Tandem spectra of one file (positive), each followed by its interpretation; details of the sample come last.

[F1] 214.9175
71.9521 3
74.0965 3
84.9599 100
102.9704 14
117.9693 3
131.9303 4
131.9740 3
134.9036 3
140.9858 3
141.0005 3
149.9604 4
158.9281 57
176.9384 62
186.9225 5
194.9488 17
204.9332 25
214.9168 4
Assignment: Reads as inorganic or metal-containing ion. RT = 0.2 min

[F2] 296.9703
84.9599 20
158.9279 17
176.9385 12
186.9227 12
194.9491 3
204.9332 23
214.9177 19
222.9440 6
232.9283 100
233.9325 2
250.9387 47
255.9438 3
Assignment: Reads as inorganic or metal-containing ion. RT = 0.2 min

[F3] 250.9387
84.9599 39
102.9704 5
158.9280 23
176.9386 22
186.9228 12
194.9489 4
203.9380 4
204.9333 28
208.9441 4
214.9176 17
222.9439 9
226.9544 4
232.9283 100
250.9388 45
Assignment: Reads as inorganic or metal-containing ion. RT = 0.2 min

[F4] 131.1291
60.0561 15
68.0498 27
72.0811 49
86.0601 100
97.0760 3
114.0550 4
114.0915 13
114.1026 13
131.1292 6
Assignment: Ion formula probably C5H15N4+. This spectrum alone may not be enough to confirm it. RT = 0.2 min

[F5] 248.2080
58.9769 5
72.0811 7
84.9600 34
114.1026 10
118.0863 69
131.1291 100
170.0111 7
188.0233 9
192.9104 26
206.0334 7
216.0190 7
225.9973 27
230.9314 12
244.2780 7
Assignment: No formula scored well. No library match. RT = 0.3 min

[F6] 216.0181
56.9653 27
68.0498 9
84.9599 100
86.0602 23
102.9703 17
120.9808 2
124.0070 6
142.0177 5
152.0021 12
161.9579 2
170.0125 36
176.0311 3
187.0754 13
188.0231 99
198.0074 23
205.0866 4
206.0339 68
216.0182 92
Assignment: Precursor loses H2O to 198.0074, CO to 188.0231, CH2O2 to 170.0125, CH2O2 + H2O to 152.0021. No formula scored well. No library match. RT = 0.3 min

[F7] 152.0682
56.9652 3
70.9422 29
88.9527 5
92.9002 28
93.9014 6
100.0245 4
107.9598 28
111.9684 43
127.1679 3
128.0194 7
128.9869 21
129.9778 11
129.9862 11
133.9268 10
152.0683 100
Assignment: Ion formula probably C6H11NNaO2+. Another ion of the same compound would help confirm this. Some main peaks are unassigned, so the spectrum may be mixed. RT = 0.3 min

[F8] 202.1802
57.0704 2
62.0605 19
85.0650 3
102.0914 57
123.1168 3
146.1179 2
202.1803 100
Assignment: Likely 4-Hydroxy-1-(2-hydroxyethyl)-2,2,6,6-tetramethylpiperidine, CC1(C)CC(O)CC(C)(C)N1CCO (C11H23NO2, [M+H]+). Likely class: Piperidines. RT = 0.3 min.
Candidates for C11H23NO2 [M+H]+, with the chance of each: 4-Hydroxy-1-(2-hydroxyethyl)-2,2,6,6-tetramethylpiperidine, CC1(C)CC(O)CC(C)(C)N1CCO, p=0.78; 1-(2-hydroxyethyl)-2,2,5,6-tetramethylpiperidin-4-ol, CC1C(O)CC(C)(C)N(CCO)C1C, p=0.04; 1-(2-hydroxyethyl)-2,2,5,5-tetramethylpiperidin-4-ol, CC1(C)CN(CCO)C(C)(C)CC1O, p=0.04; something else, p=0.14
Annotated peaks: m/z 202.1803 precursor; m/z 123.1168 C9H15+; m/z 102.0914 C5H12NO+; m/z 85.0650 C5H9O+; m/z 62.0605 C2H8NO+

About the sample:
MS platform: Q Exactive
Preparation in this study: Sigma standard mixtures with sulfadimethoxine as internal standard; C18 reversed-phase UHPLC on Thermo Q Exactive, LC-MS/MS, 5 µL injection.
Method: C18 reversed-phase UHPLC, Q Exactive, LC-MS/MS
Run type: standard
Material: Sigma chemical standard mixture
Project: ONR - Primary - Standards
MassIVE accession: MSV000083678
